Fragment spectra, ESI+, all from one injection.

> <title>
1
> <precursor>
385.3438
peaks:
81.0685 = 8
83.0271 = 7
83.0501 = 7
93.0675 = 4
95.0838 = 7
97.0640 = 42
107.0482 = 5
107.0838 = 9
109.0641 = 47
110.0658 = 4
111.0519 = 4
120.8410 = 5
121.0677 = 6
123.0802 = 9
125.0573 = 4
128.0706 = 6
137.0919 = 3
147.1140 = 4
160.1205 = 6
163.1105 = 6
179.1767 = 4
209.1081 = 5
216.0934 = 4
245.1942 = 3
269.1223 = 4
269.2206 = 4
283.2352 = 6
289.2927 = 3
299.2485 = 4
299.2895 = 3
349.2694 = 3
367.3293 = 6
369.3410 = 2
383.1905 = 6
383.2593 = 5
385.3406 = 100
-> Small ions: 128.0706 C6H10NO2+, 123.0802 C8H11O+. Elutes at 9.0 min.

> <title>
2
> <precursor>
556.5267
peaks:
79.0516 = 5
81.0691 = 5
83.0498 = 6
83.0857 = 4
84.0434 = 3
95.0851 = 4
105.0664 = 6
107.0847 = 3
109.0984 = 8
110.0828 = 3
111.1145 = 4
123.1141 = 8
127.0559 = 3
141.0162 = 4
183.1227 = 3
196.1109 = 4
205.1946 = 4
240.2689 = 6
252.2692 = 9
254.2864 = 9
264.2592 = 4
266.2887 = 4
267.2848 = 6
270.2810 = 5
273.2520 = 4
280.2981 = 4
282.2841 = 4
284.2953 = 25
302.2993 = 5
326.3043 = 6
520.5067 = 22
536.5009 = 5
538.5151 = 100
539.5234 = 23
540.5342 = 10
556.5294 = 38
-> Ion formula probably C34H70NO4+. Elutes at 9.0 min.

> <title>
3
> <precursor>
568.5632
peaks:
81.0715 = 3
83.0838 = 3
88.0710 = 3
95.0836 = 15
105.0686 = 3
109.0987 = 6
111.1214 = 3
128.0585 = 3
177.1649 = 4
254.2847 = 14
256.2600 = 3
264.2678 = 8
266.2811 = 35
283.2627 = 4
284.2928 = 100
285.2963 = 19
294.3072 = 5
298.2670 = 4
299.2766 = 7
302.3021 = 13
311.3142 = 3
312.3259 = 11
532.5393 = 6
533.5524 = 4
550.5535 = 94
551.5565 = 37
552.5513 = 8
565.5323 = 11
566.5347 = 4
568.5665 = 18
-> Ion formula probably C36H74NO3+. A better scan would help confirm this. Elutes at 9.0 min.

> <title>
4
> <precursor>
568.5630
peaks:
254.2832 = 5 "C17H36N+"
266.2820 = 12
267.2839 = 4
284.2940 = 47 "C18H38NO+"
285.2967 = 10
298.2679 = 5
299.2724 = 4 "C22H35+"
302.3018 = 11
532.5396 = 7
550.5521 = 100 "C36H72NO2+ (H2O lost)"
551.5572 = 41
552.5624 = 7
565.5317 = 6
568.5632 = 30 "precursor"
-> Tentatively the lipid Cer 36:0;O2 (C36H73NO3, [M+H]+). A better scan would help confirm this. Elutes at 9.0 min.

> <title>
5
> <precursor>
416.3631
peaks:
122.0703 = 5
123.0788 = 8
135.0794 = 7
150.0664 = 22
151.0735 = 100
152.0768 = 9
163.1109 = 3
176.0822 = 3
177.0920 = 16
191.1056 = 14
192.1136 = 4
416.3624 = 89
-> Small ions: 122.0703 C6H8N3+. Candidate ion formulas, none certain: C26H46N3O+ (score 0.25, explains 53%). Elutes at 9.0 min.

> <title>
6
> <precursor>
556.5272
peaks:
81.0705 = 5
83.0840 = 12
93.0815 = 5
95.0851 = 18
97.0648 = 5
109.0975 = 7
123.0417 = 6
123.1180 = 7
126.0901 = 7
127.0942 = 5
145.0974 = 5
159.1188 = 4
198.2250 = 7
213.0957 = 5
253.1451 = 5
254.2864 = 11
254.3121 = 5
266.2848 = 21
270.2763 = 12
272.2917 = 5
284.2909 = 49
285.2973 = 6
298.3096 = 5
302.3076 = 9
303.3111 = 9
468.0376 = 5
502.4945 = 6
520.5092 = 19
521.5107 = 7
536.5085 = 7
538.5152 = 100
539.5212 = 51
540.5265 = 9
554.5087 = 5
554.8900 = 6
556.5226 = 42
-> Composition C34H70NO4+; not identified further. A better scan would help confirm this. Elutes at 9.0 min.

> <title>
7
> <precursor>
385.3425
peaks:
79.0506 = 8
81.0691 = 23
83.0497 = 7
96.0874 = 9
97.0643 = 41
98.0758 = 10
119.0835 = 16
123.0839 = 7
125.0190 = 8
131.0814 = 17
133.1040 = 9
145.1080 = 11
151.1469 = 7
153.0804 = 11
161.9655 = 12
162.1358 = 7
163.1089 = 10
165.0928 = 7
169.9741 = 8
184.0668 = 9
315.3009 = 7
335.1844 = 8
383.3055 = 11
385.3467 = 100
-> Small ions: 145.1080 C5H13N4O+, 131.0814 C5H11N2O2+, 97.0643 C6H9O+, 81.0691 C6H9+. Candidate ion formulas, none certain: C22H45N2O3+ (score 0.13, explains 31%). Elutes at 9.0 min.

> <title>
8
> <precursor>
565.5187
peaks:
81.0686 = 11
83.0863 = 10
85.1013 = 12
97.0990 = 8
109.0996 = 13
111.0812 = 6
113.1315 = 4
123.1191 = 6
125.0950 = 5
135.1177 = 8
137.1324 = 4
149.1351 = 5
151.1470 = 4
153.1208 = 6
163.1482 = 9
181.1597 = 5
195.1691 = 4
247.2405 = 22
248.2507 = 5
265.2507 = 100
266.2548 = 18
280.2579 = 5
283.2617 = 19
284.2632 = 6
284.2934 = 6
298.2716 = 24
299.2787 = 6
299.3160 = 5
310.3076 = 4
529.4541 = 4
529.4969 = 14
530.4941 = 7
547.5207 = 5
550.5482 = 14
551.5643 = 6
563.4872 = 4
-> Composition C36H69O4+; not identified further. Elutes at 9.1 min.

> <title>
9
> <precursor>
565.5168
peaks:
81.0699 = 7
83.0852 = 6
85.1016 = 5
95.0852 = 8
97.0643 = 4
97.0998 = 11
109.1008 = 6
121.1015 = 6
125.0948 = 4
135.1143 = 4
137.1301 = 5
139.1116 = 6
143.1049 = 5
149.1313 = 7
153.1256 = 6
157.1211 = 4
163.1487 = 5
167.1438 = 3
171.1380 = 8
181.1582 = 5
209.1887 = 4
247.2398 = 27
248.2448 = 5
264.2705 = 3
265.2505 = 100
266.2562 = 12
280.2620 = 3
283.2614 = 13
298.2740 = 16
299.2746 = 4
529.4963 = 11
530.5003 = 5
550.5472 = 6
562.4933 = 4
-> Ion formula probably C36H69O4+. A better scan would help confirm this. Elutes at 9.1 min.

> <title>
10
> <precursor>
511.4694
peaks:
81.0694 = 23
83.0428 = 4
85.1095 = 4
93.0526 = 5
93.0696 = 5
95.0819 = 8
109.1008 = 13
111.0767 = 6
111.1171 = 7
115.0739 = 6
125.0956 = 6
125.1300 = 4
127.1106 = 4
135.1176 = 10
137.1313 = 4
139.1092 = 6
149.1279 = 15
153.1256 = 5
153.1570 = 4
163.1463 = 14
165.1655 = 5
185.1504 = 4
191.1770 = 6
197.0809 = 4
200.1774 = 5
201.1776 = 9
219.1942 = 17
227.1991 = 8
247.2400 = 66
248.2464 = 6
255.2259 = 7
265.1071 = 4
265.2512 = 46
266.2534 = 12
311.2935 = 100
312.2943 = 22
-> Small ions: 149.1279 C6H17N2O2+, 125.0956 C8H13O+, 111.1171 C8H15+, 109.1008 C8H13+, 93.0696 C7H9+, 81.0694 C6H9+. Elutes at 9.1 min.

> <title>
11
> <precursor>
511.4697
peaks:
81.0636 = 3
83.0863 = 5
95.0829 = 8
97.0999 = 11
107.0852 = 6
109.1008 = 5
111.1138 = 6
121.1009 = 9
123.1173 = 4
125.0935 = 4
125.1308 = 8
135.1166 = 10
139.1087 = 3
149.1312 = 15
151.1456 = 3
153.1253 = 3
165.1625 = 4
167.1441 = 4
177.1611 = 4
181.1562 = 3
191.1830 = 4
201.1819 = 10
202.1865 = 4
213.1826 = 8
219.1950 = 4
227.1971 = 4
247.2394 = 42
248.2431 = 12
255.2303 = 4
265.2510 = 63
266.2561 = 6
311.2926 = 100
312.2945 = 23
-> Small ions: 135.1166 C10H15+, 121.1009 C9H13+, 109.1008 C8H13+, 107.0852 C8H11+. Elutes at 9.1 min.

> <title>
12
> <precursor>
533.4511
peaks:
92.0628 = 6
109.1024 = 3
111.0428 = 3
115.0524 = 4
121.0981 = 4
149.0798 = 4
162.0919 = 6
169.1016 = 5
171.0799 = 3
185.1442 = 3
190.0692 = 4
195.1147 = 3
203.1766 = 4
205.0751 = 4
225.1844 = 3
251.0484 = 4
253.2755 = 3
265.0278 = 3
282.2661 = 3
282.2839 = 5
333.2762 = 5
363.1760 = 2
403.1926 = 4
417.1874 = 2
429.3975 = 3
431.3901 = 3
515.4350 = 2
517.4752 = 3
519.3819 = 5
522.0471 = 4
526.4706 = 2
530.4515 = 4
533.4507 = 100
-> Composition C32H62NaO4+; not identified further. This ion alone may not settle the call. Elutes at 9.1 min.

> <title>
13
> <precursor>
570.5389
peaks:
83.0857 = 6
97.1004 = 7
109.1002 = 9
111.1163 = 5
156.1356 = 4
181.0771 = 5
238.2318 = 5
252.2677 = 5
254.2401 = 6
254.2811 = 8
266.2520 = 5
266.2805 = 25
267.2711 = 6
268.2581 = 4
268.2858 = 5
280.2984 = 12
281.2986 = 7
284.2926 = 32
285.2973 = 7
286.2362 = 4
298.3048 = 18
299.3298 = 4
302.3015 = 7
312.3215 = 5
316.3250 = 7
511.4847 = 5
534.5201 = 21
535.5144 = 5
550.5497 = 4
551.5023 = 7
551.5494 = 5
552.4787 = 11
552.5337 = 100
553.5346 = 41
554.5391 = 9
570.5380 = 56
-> Small ions: 111.1163 C8H15+, 97.1004 C7H13+, 83.0857 C6H11+. Elutes at 9.3 min.

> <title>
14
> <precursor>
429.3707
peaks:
137.0936 = 4
149.0965 = 3 "C10H13O+"
163.1102 = 12
164.0797 = 4
165.0897 = 68 "C10H13O2+"
166.0923 = 5
177.0885 = 6
187.1092 = 2
191.1070 = 5 "C12H15O2+"
205.1203 = 8
219.1367 = 4 "C14H19O2+"
233.1552 = 4
247.1671 = 3
275.2000 = 3 "C18H27O2+ (C11H22 lost)"
289.2123 = 4
303.2341 = 3
317.2433 = 2
373.3119 = 3
401.3345 = 3
429.3704 = 100 "precursor"
-> Ion formula probably C29H49O2+. A better scan would help confirm this. Elutes at 9.3 min.
Structure candidates for C29H48O2 [M+H]+, most likely first: C=C(C)CCCC(C)CCCC(C)CCCC1(C)CCc2c(C)c(O)c(C)c(C)c2O1 0.27; Cc1c(C)c2c(c(C)c1O)CCC(C)(CCCC(C)CCCC(C)CCC1CC1C)O2 0.04; C=C(C)C(CCC(C)CCCC(C)C)CCC1(C)CCc2c(C)c(O)c(C)c(C)c2O1 0.03; something else 0.66

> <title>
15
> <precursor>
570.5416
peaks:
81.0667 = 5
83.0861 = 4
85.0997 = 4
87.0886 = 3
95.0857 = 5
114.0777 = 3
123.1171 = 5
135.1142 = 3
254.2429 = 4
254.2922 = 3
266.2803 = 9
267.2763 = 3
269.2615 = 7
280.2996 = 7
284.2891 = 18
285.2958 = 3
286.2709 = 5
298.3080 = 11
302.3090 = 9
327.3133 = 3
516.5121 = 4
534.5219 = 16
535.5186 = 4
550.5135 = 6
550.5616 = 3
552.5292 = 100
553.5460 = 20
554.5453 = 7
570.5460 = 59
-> Composition C35H72NO4+; not identified further. A better scan would help confirm this. Elutes at 9.3 min.

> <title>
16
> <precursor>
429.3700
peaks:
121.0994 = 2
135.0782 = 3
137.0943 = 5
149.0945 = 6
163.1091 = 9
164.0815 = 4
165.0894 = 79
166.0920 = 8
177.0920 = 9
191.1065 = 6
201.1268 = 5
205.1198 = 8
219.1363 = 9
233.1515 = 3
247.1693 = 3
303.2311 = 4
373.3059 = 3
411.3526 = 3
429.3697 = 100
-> Ion formula probably C29H49O2+. A better scan would help confirm this. Elutes at 9.3 min.

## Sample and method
Organism: Homo sapiens
MS platform: maXis
Study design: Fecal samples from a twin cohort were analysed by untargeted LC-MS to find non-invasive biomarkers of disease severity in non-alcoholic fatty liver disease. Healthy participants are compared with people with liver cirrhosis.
Sample: method: reverse phase C18, ESI positive, maXis II; clinical group: liver cirrhosis; material: feces; extract: methanol-water (1:1)
Title: twin study
Tags: fecal, NAFLD, twins
